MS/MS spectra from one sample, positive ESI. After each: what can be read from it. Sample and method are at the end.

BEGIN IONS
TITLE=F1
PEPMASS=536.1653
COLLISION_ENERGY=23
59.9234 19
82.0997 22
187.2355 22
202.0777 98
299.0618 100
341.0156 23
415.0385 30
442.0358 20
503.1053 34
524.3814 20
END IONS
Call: Reads as siloxane background ion. (p = 0.95). Retention 25.9 min.

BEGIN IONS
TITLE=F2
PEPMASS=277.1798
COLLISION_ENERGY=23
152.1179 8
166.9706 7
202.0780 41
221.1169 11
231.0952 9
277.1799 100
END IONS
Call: Ion formula probably C17H25O3+. This scan alone may not settle the call. Retention 25.8 min.

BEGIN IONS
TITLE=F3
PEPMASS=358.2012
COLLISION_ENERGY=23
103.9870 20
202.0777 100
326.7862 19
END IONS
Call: Ion formula probably C21H28NO4+. This scan alone may not settle the call. Some main peaks are unassigned, so the spectrum may be mixed. Retention 26.1 min.

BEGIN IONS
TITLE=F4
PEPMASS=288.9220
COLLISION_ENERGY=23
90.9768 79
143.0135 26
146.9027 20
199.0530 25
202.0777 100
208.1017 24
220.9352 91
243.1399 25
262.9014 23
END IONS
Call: Reads as inorganic or metal-containing ion. This scan alone may not settle the call. (p = 0.78). Retention 26.0 min.

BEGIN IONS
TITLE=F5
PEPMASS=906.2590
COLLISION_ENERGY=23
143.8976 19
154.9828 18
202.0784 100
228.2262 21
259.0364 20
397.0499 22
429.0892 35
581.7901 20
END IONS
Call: Reads as siloxane background ion. This scan alone may not settle the call. (p = 0.93). Retention 26.0 min.

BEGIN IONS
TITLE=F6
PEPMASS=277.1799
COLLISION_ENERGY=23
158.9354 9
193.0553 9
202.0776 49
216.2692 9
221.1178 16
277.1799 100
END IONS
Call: Composition C17H25O3+; not identified further. This scan alone may not settle the call. Retention 26.2 min.

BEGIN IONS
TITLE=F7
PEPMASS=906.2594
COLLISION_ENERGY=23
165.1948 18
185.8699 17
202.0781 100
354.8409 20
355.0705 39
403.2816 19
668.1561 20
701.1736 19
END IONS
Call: Reads as siloxane background ion. This scan alone may not settle the call. (p = 0.93). Retention 25.8 min.

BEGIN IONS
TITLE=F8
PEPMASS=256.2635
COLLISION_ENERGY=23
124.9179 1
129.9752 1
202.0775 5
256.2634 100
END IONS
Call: Ion formula probably C16H34NO+. This ion alone may not settle the call. Retention 25.8 min.

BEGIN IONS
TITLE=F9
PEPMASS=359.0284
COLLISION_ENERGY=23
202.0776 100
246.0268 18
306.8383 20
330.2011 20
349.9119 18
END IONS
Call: Candidate ion formulas, none certain: C19H10ClF2O3+ 0.13. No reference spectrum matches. The spectrum may be mixed. Retention 26.0 min.

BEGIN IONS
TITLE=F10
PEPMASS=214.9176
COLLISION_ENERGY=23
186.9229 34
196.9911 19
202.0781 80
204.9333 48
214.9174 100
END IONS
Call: Ion formula probably C5HClNaO4S+. This scan alone may not settle the call. Retention 26.1 min.

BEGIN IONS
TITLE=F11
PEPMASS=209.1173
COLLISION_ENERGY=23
47.9885 5
56.0282 6
62.0293 6
112.8820 5
115.0068 5
135.0804 68 C9H11O+
202.0774 26
209.1173 100 precursor
END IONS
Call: Ion formula probably C12H17O3+. (p = 0.73). Retention 26.1 min.

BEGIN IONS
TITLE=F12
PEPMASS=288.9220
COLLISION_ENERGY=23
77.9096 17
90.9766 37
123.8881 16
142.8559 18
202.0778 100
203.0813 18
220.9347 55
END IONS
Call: Reads as inorganic or metal-containing ion. This scan alone may not settle the call. (p = 0.78). Retention 26.2 min.

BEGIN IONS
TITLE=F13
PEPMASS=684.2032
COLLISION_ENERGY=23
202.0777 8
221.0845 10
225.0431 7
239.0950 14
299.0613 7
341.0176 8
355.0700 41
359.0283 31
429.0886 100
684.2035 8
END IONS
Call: Reads as siloxane background ion. (p = 0.95). Retention 26.1 min.

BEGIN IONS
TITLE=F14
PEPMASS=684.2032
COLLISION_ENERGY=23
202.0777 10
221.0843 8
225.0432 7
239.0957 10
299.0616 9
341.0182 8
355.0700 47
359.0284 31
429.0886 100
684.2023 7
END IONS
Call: Reads as siloxane background ion. (p = 0.95). Retention 26.0 min.

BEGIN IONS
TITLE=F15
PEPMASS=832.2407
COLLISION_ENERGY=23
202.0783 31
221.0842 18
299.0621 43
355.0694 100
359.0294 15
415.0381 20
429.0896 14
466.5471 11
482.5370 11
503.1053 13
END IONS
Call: Reads as siloxane background ion. (p = 0.95). Retention 26.0 min.

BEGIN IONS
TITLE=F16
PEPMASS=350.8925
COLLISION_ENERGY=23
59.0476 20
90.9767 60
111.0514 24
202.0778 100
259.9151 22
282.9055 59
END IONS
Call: Reads as inorganic or metal-containing ion. (p = 0.80). Retention 26.1 min.

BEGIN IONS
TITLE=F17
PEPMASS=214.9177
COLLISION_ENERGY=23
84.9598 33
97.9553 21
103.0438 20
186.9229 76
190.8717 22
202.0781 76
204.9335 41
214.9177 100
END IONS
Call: Reads as inorganic or metal-containing ion. This scan alone may not settle the call. (p = 0.78). Retention 25.9 min.

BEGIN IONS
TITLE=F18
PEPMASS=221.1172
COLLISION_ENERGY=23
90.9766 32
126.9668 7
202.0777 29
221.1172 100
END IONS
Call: Ion formula probably C13H17O3+. Retention 26.1 min.

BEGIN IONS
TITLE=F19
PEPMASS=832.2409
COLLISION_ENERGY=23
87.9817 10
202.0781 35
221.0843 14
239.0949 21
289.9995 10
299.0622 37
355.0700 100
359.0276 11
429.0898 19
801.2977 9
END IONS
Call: Reads as siloxane background ion. (p = 0.95). Retention 25.9 min.

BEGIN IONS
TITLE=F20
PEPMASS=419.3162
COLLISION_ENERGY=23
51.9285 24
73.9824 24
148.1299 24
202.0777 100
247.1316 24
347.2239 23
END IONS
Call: Ion formula probably C26H43O4+. This scan alone may not settle the call. The spectrum may be mixed. Retention 26.1 min.

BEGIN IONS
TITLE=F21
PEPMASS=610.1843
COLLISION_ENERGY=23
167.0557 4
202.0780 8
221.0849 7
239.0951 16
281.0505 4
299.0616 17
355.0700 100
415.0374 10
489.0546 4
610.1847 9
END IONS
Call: Reads as siloxane background ion. (p = 0.95). Retention 26.1 min.

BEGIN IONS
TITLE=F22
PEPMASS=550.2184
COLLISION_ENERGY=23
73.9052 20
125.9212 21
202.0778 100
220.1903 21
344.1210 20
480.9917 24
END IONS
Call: Candidate ion formulas, none certain: C29H32N3O8+ 0.16. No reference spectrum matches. Retention 26.0 min.

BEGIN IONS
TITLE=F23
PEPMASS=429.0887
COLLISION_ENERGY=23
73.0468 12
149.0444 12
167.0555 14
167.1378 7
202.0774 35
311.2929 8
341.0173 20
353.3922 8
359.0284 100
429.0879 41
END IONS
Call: Reads as siloxane background ion. (p = 0.95). Retention 26.0 min.

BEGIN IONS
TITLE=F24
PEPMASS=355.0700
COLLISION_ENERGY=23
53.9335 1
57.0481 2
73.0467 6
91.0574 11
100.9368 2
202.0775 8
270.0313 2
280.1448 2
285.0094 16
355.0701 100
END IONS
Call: Reads as siloxane background ion. (p = 0.95). Retention 25.8 min.

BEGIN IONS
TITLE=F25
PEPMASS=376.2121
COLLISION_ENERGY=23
64.9611 23
178.1731 23
197.0558 19
202.0776 100
328.1667 22 C20H24O4+•
END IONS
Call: Ion formula probably C21H30NO5+. This ion alone may not settle the call. (p = 0.58). Retention 26.1 min.

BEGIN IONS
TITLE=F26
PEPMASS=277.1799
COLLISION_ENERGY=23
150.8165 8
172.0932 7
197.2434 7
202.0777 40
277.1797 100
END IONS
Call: Ion formula probably C17H25O3+. Retention 26.0 min.

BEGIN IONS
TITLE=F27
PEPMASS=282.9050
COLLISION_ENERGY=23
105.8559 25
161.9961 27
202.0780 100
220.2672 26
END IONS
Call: Ion formula probably C8H5KO3PS2+. This scan alone may not settle the call. Some main peaks are unassigned, so the spectrum may be mixed. Retention 26.1 min.

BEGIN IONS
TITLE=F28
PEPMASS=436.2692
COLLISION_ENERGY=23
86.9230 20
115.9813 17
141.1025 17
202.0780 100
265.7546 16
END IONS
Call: Ion formula probably C24H38NO6+. (p = 0.60). Retention 25.9 min.

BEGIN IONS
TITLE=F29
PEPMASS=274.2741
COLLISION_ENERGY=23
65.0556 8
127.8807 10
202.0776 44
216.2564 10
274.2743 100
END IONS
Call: Ion formula probably C16H36NO2+. Retention 26.1 min.

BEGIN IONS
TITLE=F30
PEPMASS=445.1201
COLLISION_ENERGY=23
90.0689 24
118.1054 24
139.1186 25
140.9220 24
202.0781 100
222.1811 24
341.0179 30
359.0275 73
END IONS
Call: Reads as siloxane background ion. (p = 0.95). Retention 25.9 min.

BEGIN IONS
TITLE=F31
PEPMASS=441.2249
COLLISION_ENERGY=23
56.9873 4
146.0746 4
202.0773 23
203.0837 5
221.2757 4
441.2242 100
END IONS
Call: Ion formula probably C24H34NaO6+. (p = 0.60). Retention 25.8 min.
Chance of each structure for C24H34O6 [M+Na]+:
- COCC(Cc1ccc(OC)c(OC)c1)C(COC)Cc1ccc(OC)c(OC)c1 37%
- none of these 63%

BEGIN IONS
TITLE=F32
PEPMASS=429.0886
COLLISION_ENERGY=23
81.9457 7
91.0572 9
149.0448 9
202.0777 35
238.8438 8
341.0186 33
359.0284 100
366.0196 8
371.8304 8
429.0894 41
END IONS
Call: Reads as siloxane background ion. (p = 0.95). Retention 26.1 min.

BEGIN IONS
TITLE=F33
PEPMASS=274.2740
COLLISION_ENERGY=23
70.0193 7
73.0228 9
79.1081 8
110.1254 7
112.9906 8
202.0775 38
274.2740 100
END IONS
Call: Ion formula probably C16H36NO2+. This scan alone may not settle the call. Retention 25.9 min.

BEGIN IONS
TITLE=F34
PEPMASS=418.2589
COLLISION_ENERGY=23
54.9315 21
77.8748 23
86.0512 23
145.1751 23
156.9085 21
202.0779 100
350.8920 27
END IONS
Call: Ion formula probably C24H36NO5+. This ion alone may not settle the call. Some main peaks are unassigned, so the spectrum may be mixed. The spectrum may be mixed. Retention 25.9 min.

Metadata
Organism or sample type: Homo sapiens
Mass spectrometer: Thermo Orbitrap Exploris 240
Run details: time: 24 hours post infection; treatment: HCMV infection (TB40/E-GFP); strain: HFF-hTERT fibroblasts; material: cultured fibroblast cells; sample source: Primary human fibroblast cells (HFF)
Study: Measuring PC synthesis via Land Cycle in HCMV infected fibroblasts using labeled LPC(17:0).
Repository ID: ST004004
